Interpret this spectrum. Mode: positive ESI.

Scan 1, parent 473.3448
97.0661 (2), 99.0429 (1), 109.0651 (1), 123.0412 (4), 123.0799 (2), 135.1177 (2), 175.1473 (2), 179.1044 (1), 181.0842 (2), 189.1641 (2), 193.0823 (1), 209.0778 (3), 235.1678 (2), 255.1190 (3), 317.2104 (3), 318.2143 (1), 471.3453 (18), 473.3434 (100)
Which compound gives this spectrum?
By mass alone: 135.1177 C10H15+, 97.0661 C6H9O+. Eluted at 446 s.

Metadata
Species: Homo sapiens
Mass spectrometer: maXis
Study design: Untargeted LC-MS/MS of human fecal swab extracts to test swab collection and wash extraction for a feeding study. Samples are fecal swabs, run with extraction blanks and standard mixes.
This injection: method: C18 RP-UHPLC, positive ESI, Bruker maXis Impact HD; material: feces (swab extract); extract: 90% ethanol, resuspended in 50% methanol
Project: feeding study
Accession: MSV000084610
